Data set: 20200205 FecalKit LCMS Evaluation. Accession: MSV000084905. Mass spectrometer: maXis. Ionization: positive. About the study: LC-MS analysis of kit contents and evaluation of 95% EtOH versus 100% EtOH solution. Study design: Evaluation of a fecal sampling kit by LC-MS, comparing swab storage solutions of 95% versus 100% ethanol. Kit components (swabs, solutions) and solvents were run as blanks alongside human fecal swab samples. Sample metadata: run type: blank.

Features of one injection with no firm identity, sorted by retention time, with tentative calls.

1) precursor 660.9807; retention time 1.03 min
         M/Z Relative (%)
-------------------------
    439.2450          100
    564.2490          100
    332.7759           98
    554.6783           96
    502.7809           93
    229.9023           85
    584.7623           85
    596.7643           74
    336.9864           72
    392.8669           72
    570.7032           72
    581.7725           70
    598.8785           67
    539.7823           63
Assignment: Likely inorganic or metal-containing ion.

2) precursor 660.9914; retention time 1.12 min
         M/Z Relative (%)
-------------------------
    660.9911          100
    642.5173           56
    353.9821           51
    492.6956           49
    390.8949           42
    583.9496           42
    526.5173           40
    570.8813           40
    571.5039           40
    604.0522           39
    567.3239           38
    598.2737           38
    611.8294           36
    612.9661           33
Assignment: Likely inorganic or metal-containing ion.

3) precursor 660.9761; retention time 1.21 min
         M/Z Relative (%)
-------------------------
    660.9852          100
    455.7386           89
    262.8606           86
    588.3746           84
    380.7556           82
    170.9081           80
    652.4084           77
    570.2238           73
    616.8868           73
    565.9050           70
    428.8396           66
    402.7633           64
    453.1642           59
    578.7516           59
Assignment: Likely inorganic or metal-containing ion.

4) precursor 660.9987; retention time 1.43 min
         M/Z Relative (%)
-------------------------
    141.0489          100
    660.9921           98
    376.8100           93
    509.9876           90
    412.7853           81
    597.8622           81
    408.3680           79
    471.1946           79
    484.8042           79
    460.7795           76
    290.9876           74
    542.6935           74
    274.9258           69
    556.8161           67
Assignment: Likely inorganic or metal-containing ion.

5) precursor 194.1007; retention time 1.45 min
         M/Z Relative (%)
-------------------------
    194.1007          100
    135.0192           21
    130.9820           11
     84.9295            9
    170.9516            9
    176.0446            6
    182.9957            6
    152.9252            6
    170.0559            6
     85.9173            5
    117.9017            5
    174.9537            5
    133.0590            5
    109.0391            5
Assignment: No confident match or formula.

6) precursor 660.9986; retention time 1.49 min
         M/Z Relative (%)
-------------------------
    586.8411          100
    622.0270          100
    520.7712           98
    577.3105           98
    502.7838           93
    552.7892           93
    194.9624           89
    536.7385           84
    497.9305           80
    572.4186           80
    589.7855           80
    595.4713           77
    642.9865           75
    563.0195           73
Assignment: Likely inorganic or metal-containing ion.

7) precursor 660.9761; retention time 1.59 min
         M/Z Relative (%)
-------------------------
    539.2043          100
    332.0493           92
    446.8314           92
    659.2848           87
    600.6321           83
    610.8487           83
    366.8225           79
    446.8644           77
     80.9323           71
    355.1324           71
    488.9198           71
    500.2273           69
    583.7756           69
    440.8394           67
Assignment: Likely inorganic or metal-containing ion.

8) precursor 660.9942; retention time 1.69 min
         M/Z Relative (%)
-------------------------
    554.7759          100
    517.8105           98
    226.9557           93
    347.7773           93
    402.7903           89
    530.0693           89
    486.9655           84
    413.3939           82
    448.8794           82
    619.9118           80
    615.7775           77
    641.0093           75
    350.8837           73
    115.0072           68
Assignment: Likely inorganic or metal-containing ion.

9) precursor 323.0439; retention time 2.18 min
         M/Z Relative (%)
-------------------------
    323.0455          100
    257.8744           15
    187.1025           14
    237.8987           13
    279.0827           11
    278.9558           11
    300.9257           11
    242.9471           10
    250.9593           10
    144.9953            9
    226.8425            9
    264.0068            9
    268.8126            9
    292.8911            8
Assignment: Likely inorganic or metal-containing ion.

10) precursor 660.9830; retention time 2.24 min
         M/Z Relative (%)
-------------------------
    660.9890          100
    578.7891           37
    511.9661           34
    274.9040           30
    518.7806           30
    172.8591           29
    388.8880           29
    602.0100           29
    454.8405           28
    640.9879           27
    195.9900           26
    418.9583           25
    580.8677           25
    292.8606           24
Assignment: Likely inorganic or metal-containing ion.

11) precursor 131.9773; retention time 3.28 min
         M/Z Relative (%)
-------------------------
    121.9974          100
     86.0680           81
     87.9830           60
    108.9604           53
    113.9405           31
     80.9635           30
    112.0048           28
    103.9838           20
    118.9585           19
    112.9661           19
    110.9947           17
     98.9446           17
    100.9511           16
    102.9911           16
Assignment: Likely inorganic or metal-containing ion.

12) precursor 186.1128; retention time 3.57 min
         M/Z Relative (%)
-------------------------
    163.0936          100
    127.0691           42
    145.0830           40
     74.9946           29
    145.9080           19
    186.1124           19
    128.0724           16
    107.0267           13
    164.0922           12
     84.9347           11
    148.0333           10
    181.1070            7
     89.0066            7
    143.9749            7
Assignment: Tentative composition C9H16NO3+. This scan alone may not settle the call. Much of the strong signal is not assigned to this ion.

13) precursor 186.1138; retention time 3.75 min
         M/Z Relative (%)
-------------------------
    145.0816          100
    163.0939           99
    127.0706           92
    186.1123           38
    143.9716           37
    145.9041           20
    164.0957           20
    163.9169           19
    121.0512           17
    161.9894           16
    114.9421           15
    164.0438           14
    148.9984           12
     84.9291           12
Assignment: Tentative composition C9H16NO3+. This scan alone may not settle the call. Much of the strong signal is not assigned to this ion.

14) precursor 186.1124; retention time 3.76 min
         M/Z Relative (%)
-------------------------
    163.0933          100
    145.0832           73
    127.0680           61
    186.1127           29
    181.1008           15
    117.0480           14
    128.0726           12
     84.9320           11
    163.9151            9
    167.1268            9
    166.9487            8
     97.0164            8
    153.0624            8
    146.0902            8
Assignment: Tentative composition C9H16NO3+. This scan alone may not settle the call. Much of the strong signal is not assigned to this ion.

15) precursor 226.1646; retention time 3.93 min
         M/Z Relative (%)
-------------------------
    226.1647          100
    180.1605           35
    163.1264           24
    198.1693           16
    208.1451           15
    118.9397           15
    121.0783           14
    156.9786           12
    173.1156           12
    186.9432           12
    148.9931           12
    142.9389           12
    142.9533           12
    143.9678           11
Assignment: Losses from the precursor: CO to 198.1693.

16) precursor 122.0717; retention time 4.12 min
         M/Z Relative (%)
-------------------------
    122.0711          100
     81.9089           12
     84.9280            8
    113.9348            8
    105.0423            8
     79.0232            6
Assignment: Tentative composition C6H8N3+.

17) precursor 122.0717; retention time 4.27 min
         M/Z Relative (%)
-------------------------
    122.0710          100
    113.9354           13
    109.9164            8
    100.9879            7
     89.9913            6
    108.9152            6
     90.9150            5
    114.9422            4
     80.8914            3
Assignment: Tentative composition C6H8N3+.

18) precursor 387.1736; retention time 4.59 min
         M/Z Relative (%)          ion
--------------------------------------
    105.0427          100
    121.0397           21   C6H5N2O+
    106.0452           14
    129.0302           10
    267.1080            8
    261.8000            6
    301.0844            6
    337.0779            6
    385.1544            6
    147.0464            5
    250.9806            5
     95.0175            5
    294.0502            5
    204.8762            5
Assignment: Tentative composition C21H24FN2O4+.

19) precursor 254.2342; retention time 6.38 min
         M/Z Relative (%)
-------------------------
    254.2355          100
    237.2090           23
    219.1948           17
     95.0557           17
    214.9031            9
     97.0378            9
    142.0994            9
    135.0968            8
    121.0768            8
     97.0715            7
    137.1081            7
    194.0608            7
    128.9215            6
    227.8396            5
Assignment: Losses from the precursor: H2O + NH3 to 219.1948. By mass alone: 137.1081 C8H13N2+.

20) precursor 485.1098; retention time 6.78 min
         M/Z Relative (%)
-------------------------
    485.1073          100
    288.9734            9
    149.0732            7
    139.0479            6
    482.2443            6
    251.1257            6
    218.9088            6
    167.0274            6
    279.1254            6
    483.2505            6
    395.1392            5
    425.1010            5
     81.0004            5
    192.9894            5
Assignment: Tentative composition C22H22NaO11+. This scan alone may not settle the call.

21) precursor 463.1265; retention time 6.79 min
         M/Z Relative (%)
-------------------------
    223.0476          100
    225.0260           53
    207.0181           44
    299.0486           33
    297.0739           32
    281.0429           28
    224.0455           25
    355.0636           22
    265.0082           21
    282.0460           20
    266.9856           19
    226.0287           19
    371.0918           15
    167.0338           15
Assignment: Tentative composition C22H23O11+. This ion alone may not settle the call. Much of the strong signal is not assigned to this ion.

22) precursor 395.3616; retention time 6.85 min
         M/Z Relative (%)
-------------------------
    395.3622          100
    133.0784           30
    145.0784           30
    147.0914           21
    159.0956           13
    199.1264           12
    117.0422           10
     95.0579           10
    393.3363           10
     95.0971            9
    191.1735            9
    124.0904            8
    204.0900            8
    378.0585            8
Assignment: By mass alone: 147.0914 C9H11N2+.

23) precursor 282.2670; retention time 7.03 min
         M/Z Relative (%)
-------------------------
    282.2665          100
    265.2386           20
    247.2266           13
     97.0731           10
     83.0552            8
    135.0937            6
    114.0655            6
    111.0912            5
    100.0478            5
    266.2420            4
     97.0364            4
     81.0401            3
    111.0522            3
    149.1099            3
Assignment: Losses from the precursor: NH3 to 265.2386.

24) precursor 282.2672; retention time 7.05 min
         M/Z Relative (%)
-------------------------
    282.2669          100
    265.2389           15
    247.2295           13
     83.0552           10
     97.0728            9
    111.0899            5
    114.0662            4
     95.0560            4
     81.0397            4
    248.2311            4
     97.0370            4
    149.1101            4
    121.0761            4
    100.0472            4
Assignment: Losses from the precursor: NH3 to 265.2389, H2O + NH3 to 247.2295.

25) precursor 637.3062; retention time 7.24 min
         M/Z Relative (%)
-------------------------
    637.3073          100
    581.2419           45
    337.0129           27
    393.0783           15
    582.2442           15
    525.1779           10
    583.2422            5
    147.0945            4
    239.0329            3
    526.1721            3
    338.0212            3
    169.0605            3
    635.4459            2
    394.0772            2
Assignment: Losses from the precursor: C4H8 to 581.2419. By mass alone: 169.0605 C7H9N2O3+.

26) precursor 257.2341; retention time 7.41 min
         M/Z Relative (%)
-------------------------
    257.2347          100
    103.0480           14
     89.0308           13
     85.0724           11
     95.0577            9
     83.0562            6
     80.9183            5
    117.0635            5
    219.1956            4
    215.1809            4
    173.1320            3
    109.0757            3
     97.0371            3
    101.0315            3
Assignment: Unknown.

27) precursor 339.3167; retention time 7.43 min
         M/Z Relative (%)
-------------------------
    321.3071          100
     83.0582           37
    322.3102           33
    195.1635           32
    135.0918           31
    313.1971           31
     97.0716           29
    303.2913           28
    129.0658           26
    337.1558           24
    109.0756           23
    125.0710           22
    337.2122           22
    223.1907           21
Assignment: By mass alone: 135.0918 C8H11N2+, 129.0658 C5H9N2O2+, 125.0710 C6H9N2O+, 109.0756 C6H9N2+.

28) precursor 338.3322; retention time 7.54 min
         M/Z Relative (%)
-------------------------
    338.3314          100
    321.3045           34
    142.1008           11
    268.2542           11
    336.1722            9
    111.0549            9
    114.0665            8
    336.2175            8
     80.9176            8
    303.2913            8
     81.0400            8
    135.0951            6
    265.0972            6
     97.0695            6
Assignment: Losses from the precursor: NH3 to 321.3045. By mass alone: 111.0549 C5H7N2O+.

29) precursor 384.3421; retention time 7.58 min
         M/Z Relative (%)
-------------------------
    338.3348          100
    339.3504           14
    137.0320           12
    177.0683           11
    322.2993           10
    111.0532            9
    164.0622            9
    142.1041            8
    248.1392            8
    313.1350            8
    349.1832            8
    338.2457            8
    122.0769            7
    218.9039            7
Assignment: Losses from the precursor: CH2O2 to 338.3348.
